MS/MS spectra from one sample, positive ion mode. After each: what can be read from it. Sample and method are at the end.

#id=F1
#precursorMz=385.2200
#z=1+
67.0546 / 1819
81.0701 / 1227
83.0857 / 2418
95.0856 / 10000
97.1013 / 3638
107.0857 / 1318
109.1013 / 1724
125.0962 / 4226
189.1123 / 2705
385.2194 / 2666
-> By mass alone: 109.1013 C8H13+, 107.0857 C8H11+, 97.1013 C7H13+, 95.0856 C7H11+, 83.0857 C6H11+, 81.0701 C6H9+, 67.0546 C5H7+. Formula candidates: C18H34NaO7+ 0.11. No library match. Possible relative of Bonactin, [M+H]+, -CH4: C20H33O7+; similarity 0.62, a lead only. Eluted at 4.6 min.

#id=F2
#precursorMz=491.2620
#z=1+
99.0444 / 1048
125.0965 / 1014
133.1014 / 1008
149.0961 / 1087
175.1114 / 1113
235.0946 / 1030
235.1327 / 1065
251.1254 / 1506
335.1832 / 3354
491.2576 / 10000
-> By mass alone: 149.0961 C10H13O+, 99.0444 C5H7O2+. No formula scored well. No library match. Eluted at 4.6 min.

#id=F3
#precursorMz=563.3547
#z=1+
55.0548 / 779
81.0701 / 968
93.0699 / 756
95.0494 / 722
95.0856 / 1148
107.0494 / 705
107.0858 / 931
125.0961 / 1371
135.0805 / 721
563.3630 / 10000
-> By mass alone: 135.0805 C9H11O+, 107.0858 C8H11+, 107.0494 C7H7O+, 95.0856 C7H11+, 95.0494 C6H7O+, 93.0699 C7H9+, 81.0701 C6H9+, 55.0548 C4H7+. Formula candidates: C27H51N2O10+ 0.15. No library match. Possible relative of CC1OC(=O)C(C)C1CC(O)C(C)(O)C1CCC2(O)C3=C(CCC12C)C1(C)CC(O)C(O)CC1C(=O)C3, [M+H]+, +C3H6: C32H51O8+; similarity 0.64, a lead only. Eluted at 4.6 min.

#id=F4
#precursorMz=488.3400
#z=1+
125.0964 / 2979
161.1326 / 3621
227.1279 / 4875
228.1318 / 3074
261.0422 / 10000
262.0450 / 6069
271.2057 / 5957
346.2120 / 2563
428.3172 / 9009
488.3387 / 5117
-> By mass alone: 161.1326 C12H17+. No formula scored well. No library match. Eluted at 4.6 min.

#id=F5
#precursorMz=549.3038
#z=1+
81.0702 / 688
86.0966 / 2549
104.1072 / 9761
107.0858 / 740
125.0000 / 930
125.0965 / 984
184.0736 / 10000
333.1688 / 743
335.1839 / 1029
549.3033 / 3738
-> By mass alone: 107.0858 C8H11+, 104.1072 C5H14NO+, 86.0966 C5H12N+, 81.0702 C6H9+. No formula scored well. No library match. Eluted at 4.6 min.

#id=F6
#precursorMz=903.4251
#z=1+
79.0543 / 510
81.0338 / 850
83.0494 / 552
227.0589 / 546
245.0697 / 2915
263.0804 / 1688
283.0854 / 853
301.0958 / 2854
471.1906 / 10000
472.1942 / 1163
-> By mass alone: 83.0494 C5H7O+, 81.0338 C5H5O+, 79.0543 C6H7+. No formula scored well. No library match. Eluted at 4.6 min.

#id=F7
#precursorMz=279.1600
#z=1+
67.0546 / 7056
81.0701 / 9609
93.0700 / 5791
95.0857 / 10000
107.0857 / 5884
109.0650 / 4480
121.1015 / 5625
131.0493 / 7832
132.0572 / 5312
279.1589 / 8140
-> Formula candidates: C16H23O4+ 0.85. If right, neutral C16H22O4, [M+H]+. If C16H23O4+: fragment formulas: 131.0493 C9H7O+, 109.0650 C7H9O+, 107.0857 C8H11+, 95.0857 C7H11+, 93.0700 C7H9+, 81.0701 C6H9+, 67.0546 C5H7+. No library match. Eluted at 4.6 min.

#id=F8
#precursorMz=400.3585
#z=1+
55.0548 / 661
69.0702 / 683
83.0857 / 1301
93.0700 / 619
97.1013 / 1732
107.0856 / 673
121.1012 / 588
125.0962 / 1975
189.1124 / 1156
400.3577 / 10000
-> By mass alone: 107.0856 C8H11+, 97.1013 C7H13+, 93.0700 C7H9+, 83.0857 C6H11+, 69.0702 C5H9+, 55.0548 C4H7+. Formula candidates: C27H46NO+ 0.40. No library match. Eluted at 4.6 min.

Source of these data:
Source: Homo sapiens
Acquired on: Q Exactive
Preparation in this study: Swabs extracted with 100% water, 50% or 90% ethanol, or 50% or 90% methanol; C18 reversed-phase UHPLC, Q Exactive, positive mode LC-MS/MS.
Method: C18 RP-UHPLC Q Exactive positive
Material: feces
Swab type: S3
Extract: 90% methanol
Title: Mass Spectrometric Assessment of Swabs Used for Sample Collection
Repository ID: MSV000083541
